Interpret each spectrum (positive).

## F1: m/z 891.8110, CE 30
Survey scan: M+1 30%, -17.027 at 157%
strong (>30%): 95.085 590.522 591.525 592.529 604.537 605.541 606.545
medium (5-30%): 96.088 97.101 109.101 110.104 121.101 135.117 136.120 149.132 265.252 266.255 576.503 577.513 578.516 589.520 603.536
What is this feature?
Ion formula C55H107N2O6+; adduct and structure open. This ion alone may not settle the call. Eluted at 21.1 min.
Fragment ions: 95.085 C7H11+; 97.101 C7H13+; 109.101 C8H13+; 121.101 C9H13+; 135.117 C10H15+; 149.132 C11H17+; 265.252 C18H33O+; 577.513 C32H69N2O6+; 592.529 C37H70NO4+; 606.545 C38H72NO4+

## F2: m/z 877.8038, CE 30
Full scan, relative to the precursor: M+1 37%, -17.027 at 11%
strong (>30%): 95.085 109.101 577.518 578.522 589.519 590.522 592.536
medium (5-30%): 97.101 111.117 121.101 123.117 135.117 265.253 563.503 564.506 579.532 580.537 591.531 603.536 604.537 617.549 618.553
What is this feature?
Ion formula C55H106NO6+; adduct and structure open. The selected precursor is its M+1 isotope peak. Eluted at 21.1 min.

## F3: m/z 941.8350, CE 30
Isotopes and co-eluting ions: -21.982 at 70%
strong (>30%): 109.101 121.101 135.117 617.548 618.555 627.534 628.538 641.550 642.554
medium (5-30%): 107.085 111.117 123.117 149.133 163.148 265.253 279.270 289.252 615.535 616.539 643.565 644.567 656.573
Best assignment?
Ion formula C60H110NO6+; adduct and structure open. Class: Glycerolipids. The selected precursor is its M+1 isotope peak. Eluted at 21.1 min.

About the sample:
Acquired on: Thermo Orbitrap ID-X Tribrid
Run type: pooled QC
Method: positive mode lipidomics, C18
Sample: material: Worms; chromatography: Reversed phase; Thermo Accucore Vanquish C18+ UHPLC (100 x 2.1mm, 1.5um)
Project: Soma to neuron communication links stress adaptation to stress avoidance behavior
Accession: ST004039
